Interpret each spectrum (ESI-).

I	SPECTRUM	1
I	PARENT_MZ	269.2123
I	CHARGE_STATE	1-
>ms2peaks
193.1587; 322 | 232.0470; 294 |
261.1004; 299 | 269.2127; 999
Best ion formula, uncertain: C16H29O3-. A better scan would help confirm this. Observed at 401 s. Collision energy 77.

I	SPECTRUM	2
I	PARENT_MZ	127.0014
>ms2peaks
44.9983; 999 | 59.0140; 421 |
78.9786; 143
Probably not a sample metabolite as such: salt cluster ion, C3H4O4Na-. A better scan would help confirm this. Confidence 0.95. Observed at 406 s. Collision energy 77.

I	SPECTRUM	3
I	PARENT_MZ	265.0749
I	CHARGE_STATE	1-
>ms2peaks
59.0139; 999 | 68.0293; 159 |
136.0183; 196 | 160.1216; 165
Best ion formula, uncertain: C10H17O6S-. A better scan would help confirm this. Confidence 0.86. Observed at 405 s. Collision energy 77.
Assigned peaks: 59.0139 C2H3O2-

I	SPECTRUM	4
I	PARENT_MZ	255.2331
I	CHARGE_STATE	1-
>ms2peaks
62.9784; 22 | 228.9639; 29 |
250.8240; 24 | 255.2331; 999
Best ion formula, uncertain: C16H31O2-. Observed at 406 s. Collision energy 77.

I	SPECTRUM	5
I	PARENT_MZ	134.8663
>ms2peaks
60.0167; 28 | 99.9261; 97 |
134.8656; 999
Reads as inorganic or metal-containing ion. A better scan would help confirm this. Confidence 0.76. The spectrum may be mixed. Observed at 400 s. Collision energy 77.

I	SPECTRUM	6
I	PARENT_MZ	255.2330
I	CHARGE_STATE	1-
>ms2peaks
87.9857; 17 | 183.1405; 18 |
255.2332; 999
Best ion formula, uncertain: C16H31O2-. A better scan would help confirm this. Observed at 403 s. Collision energy 77.

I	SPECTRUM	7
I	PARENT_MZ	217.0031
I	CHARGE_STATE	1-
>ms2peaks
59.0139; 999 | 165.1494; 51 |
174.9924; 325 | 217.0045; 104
Best ion formula, uncertain: C4H9O8S-. This ion alone may not settle the call. Confidence 0.69. Observed at 407 s. Collision energy 77.
Assigned peaks: 59.0139 C2H3O2-; 174.9924 C2H7O7S-; 217.0045 C4H9O8S- (precursor)

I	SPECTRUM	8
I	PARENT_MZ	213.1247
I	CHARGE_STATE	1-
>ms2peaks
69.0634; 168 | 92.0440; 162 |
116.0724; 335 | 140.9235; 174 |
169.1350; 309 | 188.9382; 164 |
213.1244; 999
Best ion formula, uncertain: C10H17N2O3-. Observed at 407 s. Collision energy 77.

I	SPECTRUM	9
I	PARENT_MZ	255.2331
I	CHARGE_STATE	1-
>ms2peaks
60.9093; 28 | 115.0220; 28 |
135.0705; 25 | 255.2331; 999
Best ion formula, uncertain: C16H31O2-. Observed at 410 s. Collision energy 77.

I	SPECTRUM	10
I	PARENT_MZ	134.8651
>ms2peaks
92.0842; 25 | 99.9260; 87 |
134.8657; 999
Reads as inorganic or metal-containing ion. A better scan would help confirm this. Confidence 0.78. The spectrum may be mixed. Observed at 405 s. Collision energy 77.

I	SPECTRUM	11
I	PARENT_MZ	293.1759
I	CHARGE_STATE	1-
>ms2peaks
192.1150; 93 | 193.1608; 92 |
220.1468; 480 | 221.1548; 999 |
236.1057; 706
Tentative formulas, best first: C17H25O4- 0.89. Assuming C17H25O4-: fragments: 221.1548 C14H21O2-, 193.1608 C13H21O-. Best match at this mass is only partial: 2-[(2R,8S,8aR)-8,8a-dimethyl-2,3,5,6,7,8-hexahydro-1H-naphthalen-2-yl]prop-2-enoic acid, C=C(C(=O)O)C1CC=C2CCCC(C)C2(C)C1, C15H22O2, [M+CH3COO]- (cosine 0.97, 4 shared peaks). Observed at 403 s. Collision energy 77.

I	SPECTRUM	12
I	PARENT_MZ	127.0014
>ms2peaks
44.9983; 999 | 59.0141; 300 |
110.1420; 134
Probably not a sample metabolite as such: salt cluster ion, C3H4O4Na-. A better scan would help confirm this. Confidence 0.95. Observed at 399 s. Collision energy 77.

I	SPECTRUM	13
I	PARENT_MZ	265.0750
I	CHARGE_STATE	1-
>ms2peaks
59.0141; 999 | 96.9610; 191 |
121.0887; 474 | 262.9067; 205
C10H17O6S-; most likely C10H18O6S as [M-H]-. No structure assigned. A better scan would help confirm this. Confidence 0.73. Observed at 409 s. Collision energy 77.
Assigned peaks: 59.0141 C2H3O2-; 96.9610 HO4S-

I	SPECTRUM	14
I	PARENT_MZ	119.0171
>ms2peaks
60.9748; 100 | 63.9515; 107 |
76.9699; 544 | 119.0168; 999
Best ion formula, uncertain: C4H7O2S-. A better scan would help confirm this. Confidence 0.86. Observed at 406 s. Collision energy 77.
Assigned peaks: 60.9748 CHOS-; 76.9699 CHO2S-; 119.0168 C4H7O2S- (precursor)

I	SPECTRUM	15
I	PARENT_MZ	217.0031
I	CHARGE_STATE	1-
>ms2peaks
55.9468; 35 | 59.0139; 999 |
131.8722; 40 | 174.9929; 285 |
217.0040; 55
Best ion formula, uncertain: C4H9O8S-. This ion alone may not settle the call. Confidence 0.58. Observed at 403 s. Collision energy 77.
Assigned peaks: 59.0139 C2H3O2-; 174.9929 C2H7O7S-; 217.0040 C4H9O8S- (precursor)

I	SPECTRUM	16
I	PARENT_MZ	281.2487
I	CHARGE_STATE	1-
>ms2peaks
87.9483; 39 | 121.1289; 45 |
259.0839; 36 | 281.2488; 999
The ion is C18H33O2-. Observed at 405 s. Collision energy 77.

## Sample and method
Organism or sample type: Escherichia coli
Instrument: Thermo Orbitrap Exploris 240
Sample metadata: time: 0 h; dose: 4x MIC; strain: clinical isolate; material: bacterial cell pellet
Dataset: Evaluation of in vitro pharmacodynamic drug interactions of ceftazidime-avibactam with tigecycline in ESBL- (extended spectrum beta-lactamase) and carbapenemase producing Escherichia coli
